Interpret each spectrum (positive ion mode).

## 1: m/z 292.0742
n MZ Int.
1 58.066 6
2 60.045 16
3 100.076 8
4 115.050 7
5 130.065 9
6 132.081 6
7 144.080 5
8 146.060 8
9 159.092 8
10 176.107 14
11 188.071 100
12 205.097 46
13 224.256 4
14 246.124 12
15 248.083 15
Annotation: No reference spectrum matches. Tentative formulas, best first: C13H14N3O3S+ 0.19. Neutral losses: CO2 to 248.083. Low-mass fragments fit 159.092 C10H11N2+, 144.080 C10H10N+, 132.081 C9H10N+, 130.065 C9H8N+, 115.050 C4H7N2O2+, 100.076 C5H10NO+, 60.045 C2H6NO+. It comes off at 1.7 min.

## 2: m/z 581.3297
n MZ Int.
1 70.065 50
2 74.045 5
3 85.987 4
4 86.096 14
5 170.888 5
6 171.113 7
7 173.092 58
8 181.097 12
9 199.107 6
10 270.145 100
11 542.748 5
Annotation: Tentative composition C27H45N6O8+. This spectrum alone may not be enough to confirm it. (p = 0.74). It comes off at 2.3 min.

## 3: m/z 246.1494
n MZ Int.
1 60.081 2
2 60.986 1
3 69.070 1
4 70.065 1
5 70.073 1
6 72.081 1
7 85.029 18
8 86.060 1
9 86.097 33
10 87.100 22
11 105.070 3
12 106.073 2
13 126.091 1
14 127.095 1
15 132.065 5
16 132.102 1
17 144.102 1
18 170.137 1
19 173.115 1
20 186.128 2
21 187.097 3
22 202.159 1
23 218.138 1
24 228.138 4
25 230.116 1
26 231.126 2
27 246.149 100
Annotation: Tentative composition C15H20NO2+. (p = 0.85). It comes off at 2.3 min.

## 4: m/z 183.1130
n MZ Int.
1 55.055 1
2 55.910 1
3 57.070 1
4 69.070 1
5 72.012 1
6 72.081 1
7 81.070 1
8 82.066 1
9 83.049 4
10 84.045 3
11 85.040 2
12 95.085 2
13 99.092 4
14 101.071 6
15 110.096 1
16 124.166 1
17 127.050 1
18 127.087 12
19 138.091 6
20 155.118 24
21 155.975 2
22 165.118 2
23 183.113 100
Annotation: Tentative composition C9H15N2O2+. (p = 0.87). It comes off at 2.6 min.

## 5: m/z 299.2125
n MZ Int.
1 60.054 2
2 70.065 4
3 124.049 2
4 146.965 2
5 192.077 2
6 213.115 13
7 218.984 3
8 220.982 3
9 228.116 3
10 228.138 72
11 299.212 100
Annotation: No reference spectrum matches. Tentative formulas, best first: C19H27N2O+ 0.37. Low-mass fragments fit 70.065 C4H8N+. It comes off at 1.6 min.

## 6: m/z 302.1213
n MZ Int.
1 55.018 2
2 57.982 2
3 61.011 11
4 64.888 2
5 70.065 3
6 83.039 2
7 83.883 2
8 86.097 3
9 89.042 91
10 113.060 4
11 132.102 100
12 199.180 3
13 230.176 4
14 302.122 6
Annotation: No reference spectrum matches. Tentative formulas, best first: C17H20NO2S+ 0.85. If right, neutral C17H19NO2S, [M+H]+. Low-mass fragments fit 132.102 C6H14NO2+. It comes off at 2.7 min.

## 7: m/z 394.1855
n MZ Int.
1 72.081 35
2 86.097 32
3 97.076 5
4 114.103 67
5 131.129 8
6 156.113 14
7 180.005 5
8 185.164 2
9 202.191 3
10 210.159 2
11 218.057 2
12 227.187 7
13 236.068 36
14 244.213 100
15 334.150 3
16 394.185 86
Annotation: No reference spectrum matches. No formula scored well. Low-mass fragments fit 156.113 C7H14N3O+, 131.129 C5H15N4+, 114.103 C5H12N3+, 97.076 C5H9N2+, 86.097 C5H12N+, 72.081 C4H10N+. It comes off at 2.1 min.

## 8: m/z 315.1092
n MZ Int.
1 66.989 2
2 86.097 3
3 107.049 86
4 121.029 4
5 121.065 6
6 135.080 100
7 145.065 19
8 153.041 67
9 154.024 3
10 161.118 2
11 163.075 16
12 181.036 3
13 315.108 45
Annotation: Tentative composition C15H15N4O4+. (p = 0.56). It comes off at 2.4 min.

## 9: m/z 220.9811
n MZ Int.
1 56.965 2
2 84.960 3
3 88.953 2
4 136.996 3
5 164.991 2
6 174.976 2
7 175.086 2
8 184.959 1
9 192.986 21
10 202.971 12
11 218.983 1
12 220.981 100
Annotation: Likely inorganic or metal-containing ion. (p = 0.80). It comes off at 1.5 min.

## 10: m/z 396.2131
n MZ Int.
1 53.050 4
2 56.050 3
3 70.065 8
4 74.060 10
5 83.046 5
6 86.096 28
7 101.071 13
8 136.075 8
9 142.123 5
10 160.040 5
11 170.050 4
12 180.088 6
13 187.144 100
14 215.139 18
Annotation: C19H30N3O6+; most likely C19H29N3O6 as [M+H]+. No structure assigned. Class: Polypeptides. (p = 0.97). It comes off at 2.3 min.
Chance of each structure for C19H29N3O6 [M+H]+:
  Thr-Leu-Tyr, CC(C)CC(NC(=O)C(N)C(C)O)C(=O)NC(Cc1ccc(O)cc1)C(=O)O (0.27)
  Thr-Ile-Tyr, CCC(C)C(NC(=O)C(N)C(C)O)C(=O)NC(Cc1ccc(O)cc1)C(=O)O (0.11)
  not listed (0.62)

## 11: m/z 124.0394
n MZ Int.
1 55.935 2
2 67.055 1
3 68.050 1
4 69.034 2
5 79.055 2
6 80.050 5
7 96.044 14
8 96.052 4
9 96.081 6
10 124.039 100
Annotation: C6H6NO2+; most likely C6H5NO2 as [M+H]+. No structure assigned. Class: Pyridines and derivatives. (p = 0.77). It comes off at 2.4 min.
Chance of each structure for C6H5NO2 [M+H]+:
  nicotinic acid, O=C(O)c1cccnc1 (0.44)
  Isonicotinic acid, O=C(O)c1ccncc1 (0.05)
  not listed (0.51)

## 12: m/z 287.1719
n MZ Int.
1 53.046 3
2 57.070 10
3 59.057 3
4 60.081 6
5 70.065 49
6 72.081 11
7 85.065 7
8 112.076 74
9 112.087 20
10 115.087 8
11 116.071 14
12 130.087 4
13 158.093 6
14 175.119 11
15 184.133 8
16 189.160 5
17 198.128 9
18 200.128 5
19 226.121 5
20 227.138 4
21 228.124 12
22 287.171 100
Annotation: Tentative composition C12H23N4O4+. Class: Carboxylic acids and derivatives. (p = 0.76). It comes off at 2.4 min.

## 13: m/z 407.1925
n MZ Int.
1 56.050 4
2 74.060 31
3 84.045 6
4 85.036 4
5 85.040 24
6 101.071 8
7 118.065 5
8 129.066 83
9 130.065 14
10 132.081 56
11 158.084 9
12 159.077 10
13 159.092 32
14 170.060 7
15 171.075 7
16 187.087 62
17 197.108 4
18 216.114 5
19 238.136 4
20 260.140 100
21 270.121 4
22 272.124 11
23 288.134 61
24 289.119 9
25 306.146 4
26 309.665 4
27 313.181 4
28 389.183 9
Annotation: Tentative composition C19H27N4O6+. Another ion of the same compound would help confirm this. (p = 0.68). It comes off at 1.7 min.

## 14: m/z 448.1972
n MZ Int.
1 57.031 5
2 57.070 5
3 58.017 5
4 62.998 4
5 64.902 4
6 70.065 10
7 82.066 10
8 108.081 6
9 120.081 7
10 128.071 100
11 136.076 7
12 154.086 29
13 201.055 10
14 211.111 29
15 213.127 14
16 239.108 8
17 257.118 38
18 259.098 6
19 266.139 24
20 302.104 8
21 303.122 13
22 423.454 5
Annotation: Tentative composition C23H30NO8+. (p = 0.88). It comes off at 2.2 min.

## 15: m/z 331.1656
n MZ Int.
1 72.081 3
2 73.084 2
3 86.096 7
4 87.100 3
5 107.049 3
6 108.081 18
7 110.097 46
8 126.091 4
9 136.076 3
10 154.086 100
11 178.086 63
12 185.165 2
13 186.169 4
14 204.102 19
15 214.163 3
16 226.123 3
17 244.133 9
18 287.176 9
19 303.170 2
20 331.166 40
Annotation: Tentative composition C18H23N2O4+. (p = 0.52). It comes off at 2.5 min.
Chance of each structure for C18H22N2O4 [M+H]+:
  COc1ccc(N(CN2C(=O)C3CCCCC3C2=O)C(C)=O)cc1 (0.37)
  not listed (0.63)

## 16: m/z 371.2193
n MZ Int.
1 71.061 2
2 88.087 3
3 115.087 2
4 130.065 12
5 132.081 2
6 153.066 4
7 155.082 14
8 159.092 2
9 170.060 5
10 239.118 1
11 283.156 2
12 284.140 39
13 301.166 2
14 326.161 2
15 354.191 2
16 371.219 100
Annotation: Tentative composition C19H27N6O2+. (p = 0.65). It comes off at 2.0 min.

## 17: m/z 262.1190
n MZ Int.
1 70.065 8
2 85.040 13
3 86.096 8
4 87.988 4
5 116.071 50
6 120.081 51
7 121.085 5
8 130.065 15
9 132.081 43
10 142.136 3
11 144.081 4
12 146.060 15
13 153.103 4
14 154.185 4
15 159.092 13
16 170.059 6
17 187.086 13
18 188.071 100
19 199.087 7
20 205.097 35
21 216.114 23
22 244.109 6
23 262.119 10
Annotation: [M+H]+ of C13H15N3O3; probably Glycyl-tryptophan, NCC(=O)NC(Cc1c[nH]c2ccccc12)C(=O)O or a near isomer. Class: Carboxylic acids and derivatives. (p = 0.70). It comes off at 2.4 min.
Chance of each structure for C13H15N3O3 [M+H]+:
  Glycyl-tryptophan, NCC(=O)NC(Cc1c[nH]c2ccccc12)C(=O)O (0.70)
  not listed (0.30)

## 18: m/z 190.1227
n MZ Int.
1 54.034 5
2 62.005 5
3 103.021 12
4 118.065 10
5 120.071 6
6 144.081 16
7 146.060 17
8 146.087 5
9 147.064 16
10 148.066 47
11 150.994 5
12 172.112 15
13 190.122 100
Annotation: The ion is C12H16NO+. It comes off at 2.1 min.

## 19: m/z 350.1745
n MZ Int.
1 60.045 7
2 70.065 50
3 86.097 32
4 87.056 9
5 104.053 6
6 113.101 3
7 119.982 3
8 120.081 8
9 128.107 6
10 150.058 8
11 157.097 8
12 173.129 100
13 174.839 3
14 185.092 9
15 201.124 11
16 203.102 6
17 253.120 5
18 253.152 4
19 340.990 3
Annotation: C14H28N3O5S+; most likely C14H27N3O5S as [M+H]+. No structure assigned. Class: Carboxylic acids and derivatives. (p = 0.97). It comes off at 2.1 min.
Chance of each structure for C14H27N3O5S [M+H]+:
  Ser-Ile-Met, CCC(C)C(NC(=O)C(N)CO)C(=O)NC(CCSC)C(=O)O (0.30)
  Ser-Leu-Met, CSCCC(NC(=O)C(CC(C)C)NC(=O)C(N)CO)C(=O)O (0.16)
  not listed (0.54)

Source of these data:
Source given for the study: environmental samples
MS platform: Q Exactive
Preparation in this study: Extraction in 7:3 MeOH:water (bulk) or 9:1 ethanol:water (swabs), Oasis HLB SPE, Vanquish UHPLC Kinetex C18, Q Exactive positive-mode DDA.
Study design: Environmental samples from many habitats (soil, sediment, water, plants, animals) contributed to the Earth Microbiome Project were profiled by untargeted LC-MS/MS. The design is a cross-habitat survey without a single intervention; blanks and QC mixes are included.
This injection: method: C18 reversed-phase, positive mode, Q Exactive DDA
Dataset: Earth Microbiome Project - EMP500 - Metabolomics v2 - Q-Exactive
